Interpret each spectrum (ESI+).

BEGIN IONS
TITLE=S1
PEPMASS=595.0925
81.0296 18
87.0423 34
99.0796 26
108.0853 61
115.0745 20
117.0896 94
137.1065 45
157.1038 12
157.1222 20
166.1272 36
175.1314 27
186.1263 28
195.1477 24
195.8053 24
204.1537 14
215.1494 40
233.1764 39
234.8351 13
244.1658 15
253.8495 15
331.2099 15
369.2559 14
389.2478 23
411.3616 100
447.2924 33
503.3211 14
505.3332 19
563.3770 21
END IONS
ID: Low-mass fragments fit 157.1222 C9H17O2+, 137.1065 C8H13N2+. No formula scored well. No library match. RT = 540 s

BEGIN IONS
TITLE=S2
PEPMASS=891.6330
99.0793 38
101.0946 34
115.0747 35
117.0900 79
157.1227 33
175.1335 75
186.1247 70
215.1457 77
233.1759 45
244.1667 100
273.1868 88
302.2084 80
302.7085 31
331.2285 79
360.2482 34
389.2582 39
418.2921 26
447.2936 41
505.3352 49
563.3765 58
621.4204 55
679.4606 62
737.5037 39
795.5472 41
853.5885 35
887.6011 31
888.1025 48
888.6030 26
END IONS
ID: Low-mass fragments fit 157.1227 C9H17O2+. No formula scored well. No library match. RT = 540 s

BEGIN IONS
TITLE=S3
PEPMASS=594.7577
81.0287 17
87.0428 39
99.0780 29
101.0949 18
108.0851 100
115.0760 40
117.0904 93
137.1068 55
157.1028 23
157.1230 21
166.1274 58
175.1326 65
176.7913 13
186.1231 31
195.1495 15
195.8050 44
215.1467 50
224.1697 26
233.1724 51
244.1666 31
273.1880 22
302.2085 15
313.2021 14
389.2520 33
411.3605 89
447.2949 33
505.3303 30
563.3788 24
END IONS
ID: Low-mass fragments fit 137.1068 C8H13N2+. No formula scored well. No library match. RT = 540 s

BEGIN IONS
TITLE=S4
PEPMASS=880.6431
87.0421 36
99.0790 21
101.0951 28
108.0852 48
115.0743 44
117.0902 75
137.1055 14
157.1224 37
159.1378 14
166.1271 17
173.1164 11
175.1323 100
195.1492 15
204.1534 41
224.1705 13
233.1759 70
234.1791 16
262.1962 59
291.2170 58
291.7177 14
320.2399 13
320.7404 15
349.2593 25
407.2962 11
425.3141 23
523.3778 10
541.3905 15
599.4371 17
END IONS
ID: Low-mass fragments fit 159.1378 C9H19O2+, 157.1224 C9H17O2+. No formula scored well. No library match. RT = 540 s

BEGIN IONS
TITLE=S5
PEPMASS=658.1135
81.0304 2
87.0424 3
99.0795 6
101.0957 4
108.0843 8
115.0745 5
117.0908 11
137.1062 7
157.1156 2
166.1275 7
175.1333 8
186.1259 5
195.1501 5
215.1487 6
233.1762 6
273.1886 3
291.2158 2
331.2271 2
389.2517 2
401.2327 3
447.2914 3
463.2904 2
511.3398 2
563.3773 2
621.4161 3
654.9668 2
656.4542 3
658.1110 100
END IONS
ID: Low-mass fragments fit 117.0908 C6H13O2+, 101.0957 C6H13O+. No formula scored well. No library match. RT = 542 s

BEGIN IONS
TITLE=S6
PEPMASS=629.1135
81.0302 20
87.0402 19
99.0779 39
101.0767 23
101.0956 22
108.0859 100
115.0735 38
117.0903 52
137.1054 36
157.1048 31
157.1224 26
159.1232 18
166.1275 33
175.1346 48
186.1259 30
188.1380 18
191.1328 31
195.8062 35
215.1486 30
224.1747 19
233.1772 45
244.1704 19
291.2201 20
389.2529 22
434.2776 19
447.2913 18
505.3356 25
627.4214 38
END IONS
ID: Low-mass fragments fit 159.1232 C6H15N4O+, 157.1224 C9H17O2+. No formula scored well. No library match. RT = 543 s

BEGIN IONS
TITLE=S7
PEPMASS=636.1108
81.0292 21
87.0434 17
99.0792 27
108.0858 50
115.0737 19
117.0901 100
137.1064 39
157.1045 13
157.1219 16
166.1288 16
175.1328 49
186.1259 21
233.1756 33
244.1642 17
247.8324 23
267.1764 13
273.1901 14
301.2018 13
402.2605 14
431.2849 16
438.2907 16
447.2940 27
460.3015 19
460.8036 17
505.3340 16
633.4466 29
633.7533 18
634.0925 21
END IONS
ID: Low-mass fragments fit 157.1219 C9H17O2+, 137.1064 C8H13N2+, 87.0434 C4H7O2+. No formula scored well. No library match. RT = 544 s

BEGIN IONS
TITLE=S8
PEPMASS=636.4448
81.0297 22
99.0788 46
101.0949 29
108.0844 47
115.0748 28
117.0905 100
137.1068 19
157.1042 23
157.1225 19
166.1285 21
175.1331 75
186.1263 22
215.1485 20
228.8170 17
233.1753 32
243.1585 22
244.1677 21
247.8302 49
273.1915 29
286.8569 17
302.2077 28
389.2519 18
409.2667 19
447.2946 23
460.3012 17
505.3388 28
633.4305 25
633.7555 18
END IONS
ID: Low-mass fragments fit 157.1225 C9H17O2+, 137.1068 C8H13N2+. No formula scored well. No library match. RT = 544 s

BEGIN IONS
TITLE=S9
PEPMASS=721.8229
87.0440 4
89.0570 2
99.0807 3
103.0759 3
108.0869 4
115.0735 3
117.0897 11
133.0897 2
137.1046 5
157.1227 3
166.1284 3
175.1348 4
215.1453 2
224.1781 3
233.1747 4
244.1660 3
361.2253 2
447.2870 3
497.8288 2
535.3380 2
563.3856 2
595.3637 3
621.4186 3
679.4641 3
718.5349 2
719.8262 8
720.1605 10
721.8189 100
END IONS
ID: Low-mass fragments fit 157.1227 C9H17O2+, 103.0759 C5H11O2+, 99.0807 C6H11O+, 87.0440 C4H7O2+. No formula scored well. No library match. RT = 545 s

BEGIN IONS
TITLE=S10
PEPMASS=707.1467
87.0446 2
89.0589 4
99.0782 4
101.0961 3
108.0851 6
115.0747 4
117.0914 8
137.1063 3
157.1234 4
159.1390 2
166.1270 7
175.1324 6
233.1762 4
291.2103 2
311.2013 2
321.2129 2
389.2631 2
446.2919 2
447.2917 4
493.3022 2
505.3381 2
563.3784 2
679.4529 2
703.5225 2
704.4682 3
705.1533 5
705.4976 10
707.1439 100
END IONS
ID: Low-mass fragments fit 137.1063 C8H13N2+, 117.0914 C6H13O2+, 101.0961 C6H13O+, 89.0589 C4H9O2+, 87.0446 C4H7O2+. Possible markers: 89.0589 (polyethylene glycol unit). No formula scored well. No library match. RT = 545 s

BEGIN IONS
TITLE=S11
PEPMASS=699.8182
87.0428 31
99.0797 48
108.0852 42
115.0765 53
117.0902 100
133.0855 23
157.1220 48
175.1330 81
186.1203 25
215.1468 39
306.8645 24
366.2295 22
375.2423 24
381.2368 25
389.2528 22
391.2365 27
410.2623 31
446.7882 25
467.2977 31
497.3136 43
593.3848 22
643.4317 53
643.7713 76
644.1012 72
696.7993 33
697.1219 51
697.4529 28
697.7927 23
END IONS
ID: Low-mass fragments fit 157.1220 C9H17O2+, 133.0855 C6H13O3+. Possible markers: 133.0855 (polyethylene glycol unit). No formula scored well. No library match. RT = 547 s

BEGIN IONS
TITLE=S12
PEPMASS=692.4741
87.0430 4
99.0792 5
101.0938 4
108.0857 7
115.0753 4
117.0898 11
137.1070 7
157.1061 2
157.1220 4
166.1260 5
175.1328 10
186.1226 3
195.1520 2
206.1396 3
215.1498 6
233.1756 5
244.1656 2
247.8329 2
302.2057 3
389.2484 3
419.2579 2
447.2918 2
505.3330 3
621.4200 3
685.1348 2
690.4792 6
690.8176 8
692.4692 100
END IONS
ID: Low-mass fragments fit 157.1220 C9H17O2+, 137.1070 C8H13N2+, 115.0753 C6H11O2+. No formula scored well. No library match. RT = 548 s

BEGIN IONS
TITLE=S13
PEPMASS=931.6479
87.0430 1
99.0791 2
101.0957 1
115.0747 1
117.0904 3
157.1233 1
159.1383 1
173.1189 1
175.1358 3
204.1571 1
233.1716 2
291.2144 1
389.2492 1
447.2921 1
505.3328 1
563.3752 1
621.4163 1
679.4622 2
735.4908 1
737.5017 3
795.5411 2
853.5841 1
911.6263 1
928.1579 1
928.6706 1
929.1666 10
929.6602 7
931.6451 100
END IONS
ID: Low-mass fragments fit 159.1383 C9H19O2+, 101.0957 C6H13O+. No formula scored well. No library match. RT = 549 s

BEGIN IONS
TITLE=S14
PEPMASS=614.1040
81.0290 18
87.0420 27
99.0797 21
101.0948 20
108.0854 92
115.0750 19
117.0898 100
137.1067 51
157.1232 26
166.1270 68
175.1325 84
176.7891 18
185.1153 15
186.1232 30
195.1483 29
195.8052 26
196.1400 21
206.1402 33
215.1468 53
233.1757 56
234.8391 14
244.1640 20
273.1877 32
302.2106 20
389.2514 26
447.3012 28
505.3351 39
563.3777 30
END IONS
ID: Low-mass fragments fit 137.1067 C8H13N2+, 115.0750 C6H11O2+. No formula scored well. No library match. RT = 549 s

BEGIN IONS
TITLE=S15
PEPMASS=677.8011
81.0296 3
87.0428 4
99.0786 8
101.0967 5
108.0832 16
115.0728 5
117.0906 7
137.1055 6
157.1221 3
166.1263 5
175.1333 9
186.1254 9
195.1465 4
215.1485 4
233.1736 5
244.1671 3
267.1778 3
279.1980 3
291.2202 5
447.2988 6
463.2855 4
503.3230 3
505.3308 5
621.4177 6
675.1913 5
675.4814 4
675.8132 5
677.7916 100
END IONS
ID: Low-mass fragments fit 157.1221 C9H17O2+, 117.0906 C6H13O2+. No formula scored well. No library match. RT = 549 s
